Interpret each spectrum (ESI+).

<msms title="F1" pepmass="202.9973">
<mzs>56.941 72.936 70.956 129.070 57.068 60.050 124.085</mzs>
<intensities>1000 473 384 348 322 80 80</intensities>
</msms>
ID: Likely inorganic or metal-containing ion. A better scan would help confirm this. It comes off at 1533 s. Collision energy 20.

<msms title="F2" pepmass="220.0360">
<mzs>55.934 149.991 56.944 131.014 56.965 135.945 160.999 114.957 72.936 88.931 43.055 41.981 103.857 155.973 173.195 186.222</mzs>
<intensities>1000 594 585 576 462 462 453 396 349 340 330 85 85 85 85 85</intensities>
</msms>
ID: Likely inorganic or metal-containing ion. It comes off at 1534 s. Collision energy 20.

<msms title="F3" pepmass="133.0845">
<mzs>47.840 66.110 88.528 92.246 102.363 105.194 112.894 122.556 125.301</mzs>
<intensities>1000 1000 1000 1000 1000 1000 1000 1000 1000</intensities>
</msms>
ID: Tentative composition C6H13O3+. A better scan would help confirm this. Much of the strong signal is not assigned to this ion. It comes off at 1534 s. Collision energy 20.

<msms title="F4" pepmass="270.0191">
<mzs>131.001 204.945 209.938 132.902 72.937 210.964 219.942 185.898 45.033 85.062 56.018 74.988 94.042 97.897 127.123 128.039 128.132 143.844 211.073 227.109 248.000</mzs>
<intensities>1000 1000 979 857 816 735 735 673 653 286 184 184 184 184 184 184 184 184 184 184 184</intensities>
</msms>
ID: Low-mass fragments fit 45.033 C2H5O+. Candidate ion formulas, none certain: C11H10Cl2N3O+, score 0.14. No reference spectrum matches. It comes off at 1534 s. Collision energy 20.

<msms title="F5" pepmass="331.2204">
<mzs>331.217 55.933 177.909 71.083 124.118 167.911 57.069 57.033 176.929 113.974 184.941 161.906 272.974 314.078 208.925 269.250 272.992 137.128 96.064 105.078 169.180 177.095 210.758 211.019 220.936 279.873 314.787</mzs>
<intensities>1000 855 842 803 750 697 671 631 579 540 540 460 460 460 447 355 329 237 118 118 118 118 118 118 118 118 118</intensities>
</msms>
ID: Low-mass fragments fit 71.083 C5H11+, 57.069 C4H9+, 57.033 C3H5O+. No formula scored well. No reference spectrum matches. It comes off at 1535 s. Collision energy 20.

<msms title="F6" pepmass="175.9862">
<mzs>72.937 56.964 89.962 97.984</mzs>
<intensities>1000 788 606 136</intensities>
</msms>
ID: Likely inorganic or metal-containing ion. It comes off at 1535 s. Collision energy 20.

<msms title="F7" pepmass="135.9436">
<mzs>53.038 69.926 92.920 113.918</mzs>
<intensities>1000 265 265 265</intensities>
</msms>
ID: Likely inorganic or metal-containing ion. It comes off at 1535 s. Collision energy 20.

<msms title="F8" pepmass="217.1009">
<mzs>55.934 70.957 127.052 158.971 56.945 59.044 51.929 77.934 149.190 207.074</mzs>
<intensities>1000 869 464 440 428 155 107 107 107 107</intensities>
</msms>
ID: Likely inorganic or metal-containing ion. It comes off at 1535 s. Collision energy 20.

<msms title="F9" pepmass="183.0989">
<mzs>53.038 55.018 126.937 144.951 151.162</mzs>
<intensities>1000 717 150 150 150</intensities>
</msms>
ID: Candidate ion formulas, none certain: C10H15O3+, score 0.34. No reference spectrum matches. It comes off at 1538 s. Collision energy 20.

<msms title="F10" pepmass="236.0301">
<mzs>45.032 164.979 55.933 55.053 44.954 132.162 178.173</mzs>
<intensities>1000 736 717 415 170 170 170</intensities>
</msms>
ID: Low-mass fragments fit 55.053 C4H7+, 45.032 C2H5O+. No formula scored well. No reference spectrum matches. The spectrum may be mixed. It comes off at 1538 s. Collision energy 20.

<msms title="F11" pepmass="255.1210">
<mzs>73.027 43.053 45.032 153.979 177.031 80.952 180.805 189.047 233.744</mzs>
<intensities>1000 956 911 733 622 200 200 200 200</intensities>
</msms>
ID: Low-mass fragments fit 73.027 C3H5O2+, 45.032 C2H5O+, 43.053 C3H7+. Candidate ion formulas, none certain: C14H15N4O+, score 0.42; C13H19O5+, score 0.41. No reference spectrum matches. The spectrum may be mixed. It comes off at 1538 s. Collision energy 20.

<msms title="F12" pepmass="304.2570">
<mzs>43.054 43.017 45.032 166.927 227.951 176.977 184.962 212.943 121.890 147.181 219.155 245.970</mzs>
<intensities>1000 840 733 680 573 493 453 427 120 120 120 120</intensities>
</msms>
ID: Tentative composition C18H35NNaO+. Another ion of the same compound would help confirm this. Much of the strong signal is not assigned to this ion. It comes off at 1539 s. Collision energy 20.

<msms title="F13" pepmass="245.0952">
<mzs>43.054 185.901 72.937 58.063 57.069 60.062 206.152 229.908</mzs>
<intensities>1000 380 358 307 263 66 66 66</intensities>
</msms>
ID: Low-mass fragments fit 58.063 C3H8N+, 57.069 C4H9+, 43.054 C3H7+. No formula scored well. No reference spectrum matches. It comes off at 1539 s. Collision energy 20.

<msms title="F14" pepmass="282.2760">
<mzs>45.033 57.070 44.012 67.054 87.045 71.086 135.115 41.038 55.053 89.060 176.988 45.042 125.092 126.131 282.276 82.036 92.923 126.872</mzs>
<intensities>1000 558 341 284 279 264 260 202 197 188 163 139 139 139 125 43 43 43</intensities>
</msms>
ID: Ion formula C18H36NO+; adduct and structure open. A better scan would help confirm this. It comes off at 1539 s. Collision energy 20.
Peak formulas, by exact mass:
- 41.038 = C3H5+
- 44.012 = CH2NO+
- 45.033 = C2H5O+
- 55.053 = C4H7+
- 57.070 = C4H9+
- 67.054 = C5H7+
- 71.086 = C5H11+
- 135.115 = C10H15+ (C8H21NO lost)
- 282.276 = C18H36NO+ precursor

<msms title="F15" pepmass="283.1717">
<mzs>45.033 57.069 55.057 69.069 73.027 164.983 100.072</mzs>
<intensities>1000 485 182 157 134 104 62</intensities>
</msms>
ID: Likely formula C12H26O7 ([M+H]+, ion C12H27O7+). A better scan would help confirm this. It comes off at 1541 s. Collision energy 20.
Ranked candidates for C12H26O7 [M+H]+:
- Hexaethylene glycol, OCCOCCOCCOCCOCCOCCO, p=0.18
- OCCOCC(CCO)(COCCO)COCCO, p=0.08
- something else, p=0.74
Peak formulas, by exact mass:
- 45.033 = C2H5O+
- 57.069 = C4H9+
- 69.069 = C5H9+
- 73.027 = C3H5O2+

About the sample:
Source: Homo sapiens
MS platform: Bruker TIMS tof MS
Run details: material: urine; extract: FASP filtrate; chromatography: Reversed phase; Bruker Intensity Solo 1.8 C18-2 (2.1 × 100 mm 1.8 μm 90 Å); factor: Metabolite peak Area; sample source: Urine
Project: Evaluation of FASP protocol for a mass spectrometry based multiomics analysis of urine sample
